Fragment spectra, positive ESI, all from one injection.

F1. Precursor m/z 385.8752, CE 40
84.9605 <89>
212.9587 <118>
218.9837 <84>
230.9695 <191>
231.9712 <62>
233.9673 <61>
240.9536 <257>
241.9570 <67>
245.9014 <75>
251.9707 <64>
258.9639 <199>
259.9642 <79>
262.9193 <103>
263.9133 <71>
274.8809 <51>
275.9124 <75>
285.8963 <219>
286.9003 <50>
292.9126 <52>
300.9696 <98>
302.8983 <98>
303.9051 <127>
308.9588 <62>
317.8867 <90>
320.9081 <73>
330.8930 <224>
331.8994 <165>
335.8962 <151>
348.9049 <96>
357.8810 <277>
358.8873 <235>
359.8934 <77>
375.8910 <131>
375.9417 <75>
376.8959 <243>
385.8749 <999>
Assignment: Likely inorganic or metal-containing ion. Observed at 1.2 min.

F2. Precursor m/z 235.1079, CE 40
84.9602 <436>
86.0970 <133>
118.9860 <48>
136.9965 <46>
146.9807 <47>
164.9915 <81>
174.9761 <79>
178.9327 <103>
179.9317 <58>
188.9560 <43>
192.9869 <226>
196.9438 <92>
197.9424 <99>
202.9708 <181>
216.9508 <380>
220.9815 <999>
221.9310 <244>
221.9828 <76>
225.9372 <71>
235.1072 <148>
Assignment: Ion formula probably C12H15N2O3+. A better scan would help confirm this. Much of the strong signal is not assigned to this ion. The spectrum may be mixed. Observed at 1.2 min.

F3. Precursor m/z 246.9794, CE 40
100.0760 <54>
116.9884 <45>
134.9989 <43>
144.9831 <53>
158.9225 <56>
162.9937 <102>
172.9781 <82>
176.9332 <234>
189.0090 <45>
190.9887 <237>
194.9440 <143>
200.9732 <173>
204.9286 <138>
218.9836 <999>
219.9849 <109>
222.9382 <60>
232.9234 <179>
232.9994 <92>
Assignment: Likely inorganic or metal-containing ion. The spectrum may be mixed. Observed at 1.2 min.

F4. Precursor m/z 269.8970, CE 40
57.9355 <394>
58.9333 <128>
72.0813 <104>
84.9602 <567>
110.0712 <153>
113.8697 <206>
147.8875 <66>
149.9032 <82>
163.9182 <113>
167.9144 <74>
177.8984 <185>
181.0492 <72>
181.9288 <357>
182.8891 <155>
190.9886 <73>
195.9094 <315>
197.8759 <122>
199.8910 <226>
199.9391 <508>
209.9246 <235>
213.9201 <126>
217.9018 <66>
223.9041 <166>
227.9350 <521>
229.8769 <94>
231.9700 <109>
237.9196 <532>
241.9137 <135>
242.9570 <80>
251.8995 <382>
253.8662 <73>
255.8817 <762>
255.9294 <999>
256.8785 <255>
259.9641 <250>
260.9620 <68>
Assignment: Likely inorganic or metal-containing ion. The spectrum may be mixed. Observed at 1.2 min.

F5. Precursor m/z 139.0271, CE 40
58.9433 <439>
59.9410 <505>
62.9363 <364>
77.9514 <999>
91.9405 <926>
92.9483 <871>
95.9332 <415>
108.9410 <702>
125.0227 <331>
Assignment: Likely inorganic or metal-containing ion. The spectrum may be mixed. Observed at 1.2 min.

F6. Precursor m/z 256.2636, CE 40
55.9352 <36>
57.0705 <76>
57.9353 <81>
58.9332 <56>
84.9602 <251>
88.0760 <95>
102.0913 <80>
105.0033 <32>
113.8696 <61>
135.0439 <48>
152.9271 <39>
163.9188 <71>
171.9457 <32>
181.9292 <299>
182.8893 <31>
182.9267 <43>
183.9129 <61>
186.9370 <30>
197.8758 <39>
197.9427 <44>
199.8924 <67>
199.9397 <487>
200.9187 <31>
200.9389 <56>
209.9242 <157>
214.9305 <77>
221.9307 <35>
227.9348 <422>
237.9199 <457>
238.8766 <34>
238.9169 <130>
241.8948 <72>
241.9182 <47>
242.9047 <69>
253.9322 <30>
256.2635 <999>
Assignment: Ion formula probably C16H34NO+. A better scan would help confirm this. Much of the strong signal is not assigned to this ion. The spectrum may be mixed. Observed at 1.2 min.

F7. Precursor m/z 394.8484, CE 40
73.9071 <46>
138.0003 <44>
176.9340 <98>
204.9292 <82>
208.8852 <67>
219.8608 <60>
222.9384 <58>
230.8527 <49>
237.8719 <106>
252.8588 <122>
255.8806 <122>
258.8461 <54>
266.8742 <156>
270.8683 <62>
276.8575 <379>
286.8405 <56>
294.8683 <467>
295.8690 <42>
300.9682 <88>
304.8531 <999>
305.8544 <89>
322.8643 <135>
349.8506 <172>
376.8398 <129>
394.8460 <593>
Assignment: Likely inorganic or metal-containing ion. Observed at 1.2 min.

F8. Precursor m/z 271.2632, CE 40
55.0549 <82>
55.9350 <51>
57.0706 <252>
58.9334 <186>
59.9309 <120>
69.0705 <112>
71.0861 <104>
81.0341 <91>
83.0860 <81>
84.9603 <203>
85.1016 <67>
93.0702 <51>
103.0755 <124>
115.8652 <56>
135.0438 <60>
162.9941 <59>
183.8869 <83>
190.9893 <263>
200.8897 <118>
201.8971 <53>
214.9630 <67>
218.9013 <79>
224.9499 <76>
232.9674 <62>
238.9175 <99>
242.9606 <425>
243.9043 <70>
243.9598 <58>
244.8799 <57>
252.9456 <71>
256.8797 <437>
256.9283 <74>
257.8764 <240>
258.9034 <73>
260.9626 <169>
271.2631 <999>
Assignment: Likely formula C17H34O2 ([M+H]+, ion C17H35O2+). The spectrum may be mixed. Observed at 1.2 min.

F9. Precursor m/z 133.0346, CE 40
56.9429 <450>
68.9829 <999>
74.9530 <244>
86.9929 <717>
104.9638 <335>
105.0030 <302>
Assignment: Probably not a sample metabolite as such: magnesium adduct ion, MgC3H9O4+. Observed at 1.2 min.

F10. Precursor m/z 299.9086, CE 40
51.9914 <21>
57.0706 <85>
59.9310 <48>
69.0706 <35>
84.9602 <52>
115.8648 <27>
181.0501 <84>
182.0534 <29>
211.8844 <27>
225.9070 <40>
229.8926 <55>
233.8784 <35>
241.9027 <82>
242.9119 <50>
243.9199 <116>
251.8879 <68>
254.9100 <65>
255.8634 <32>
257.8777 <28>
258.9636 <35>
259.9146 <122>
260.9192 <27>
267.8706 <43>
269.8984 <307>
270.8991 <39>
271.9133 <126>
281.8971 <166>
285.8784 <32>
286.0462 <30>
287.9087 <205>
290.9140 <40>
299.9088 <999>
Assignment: Likely inorganic or metal-containing ion. Observed at 1.2 min.

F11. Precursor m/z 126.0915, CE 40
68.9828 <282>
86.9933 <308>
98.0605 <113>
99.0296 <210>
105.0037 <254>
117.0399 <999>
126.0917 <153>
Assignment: Composition C7H12NO+; not identified further. Possibly formed in the source. Much of the strong signal is not assigned to this ion. Observed at 1.2 min.

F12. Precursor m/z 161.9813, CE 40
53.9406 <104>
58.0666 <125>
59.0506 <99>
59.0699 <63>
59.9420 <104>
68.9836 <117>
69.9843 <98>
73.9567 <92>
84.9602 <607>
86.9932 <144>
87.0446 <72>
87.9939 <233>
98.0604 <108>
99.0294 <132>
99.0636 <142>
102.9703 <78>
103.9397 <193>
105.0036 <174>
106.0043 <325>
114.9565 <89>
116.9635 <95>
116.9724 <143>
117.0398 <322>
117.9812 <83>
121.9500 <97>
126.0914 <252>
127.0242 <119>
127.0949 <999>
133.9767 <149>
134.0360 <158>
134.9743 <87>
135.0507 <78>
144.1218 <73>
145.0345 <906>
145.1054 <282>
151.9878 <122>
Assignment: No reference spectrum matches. No confident formula. The spectrum may be mixed. Observed at 1.2 min.

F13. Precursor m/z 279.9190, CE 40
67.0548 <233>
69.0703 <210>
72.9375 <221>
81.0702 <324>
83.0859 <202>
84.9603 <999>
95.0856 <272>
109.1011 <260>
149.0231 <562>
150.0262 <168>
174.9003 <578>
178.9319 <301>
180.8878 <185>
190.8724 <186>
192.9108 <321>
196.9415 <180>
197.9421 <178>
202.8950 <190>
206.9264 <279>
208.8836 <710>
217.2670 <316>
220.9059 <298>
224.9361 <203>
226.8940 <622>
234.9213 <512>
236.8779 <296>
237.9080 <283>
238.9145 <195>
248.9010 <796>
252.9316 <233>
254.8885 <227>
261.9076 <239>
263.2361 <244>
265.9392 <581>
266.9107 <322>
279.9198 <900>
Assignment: Likely inorganic or metal-containing ion. A better scan would help confirm this. The spectrum may be mixed. Observed at 1.2 min.

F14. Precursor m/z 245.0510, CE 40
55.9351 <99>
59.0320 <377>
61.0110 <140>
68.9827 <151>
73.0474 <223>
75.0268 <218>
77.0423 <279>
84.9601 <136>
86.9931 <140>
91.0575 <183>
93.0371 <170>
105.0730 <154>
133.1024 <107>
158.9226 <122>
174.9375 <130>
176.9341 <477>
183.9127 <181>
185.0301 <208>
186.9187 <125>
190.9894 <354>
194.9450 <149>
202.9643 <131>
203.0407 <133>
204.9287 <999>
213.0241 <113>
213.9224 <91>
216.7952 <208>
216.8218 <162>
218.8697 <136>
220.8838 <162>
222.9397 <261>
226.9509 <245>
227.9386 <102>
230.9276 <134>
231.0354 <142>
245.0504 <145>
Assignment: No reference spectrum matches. No confident formula. The spectrum may be mixed. Observed at 1.2 min.

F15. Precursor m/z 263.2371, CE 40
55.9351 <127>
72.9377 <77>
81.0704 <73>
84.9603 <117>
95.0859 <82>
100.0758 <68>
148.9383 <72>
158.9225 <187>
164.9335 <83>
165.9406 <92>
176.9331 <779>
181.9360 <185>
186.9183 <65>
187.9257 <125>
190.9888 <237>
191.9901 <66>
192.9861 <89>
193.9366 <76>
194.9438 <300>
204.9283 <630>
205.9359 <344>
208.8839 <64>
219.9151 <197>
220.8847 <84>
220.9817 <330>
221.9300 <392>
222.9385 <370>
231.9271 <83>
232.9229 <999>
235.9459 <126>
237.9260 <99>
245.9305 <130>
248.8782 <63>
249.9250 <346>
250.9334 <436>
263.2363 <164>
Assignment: Likely inorganic or metal-containing ion. The spectrum may be mixed. Observed at 1.2 min.

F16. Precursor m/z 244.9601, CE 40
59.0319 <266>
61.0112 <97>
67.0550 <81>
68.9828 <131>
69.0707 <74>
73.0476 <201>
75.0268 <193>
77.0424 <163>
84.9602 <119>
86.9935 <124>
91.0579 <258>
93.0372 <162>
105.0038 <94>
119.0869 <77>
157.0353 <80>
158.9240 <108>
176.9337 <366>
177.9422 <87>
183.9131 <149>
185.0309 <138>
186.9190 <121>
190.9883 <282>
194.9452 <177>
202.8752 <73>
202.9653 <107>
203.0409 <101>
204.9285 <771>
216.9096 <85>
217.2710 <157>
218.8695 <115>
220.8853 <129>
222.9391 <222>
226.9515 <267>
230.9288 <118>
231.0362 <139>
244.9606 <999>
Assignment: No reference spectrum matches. No confident formula. The spectrum may be mixed. Observed at 1.2 min.

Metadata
Organism or sample type: Triticum aestivum
MS platform: Thermo Q Exactive HF-X Orbitrap
Method: positive polarity, C18
Material: grain
Strain: Zhengmai 7698
Extract: 80% methanol
Sample: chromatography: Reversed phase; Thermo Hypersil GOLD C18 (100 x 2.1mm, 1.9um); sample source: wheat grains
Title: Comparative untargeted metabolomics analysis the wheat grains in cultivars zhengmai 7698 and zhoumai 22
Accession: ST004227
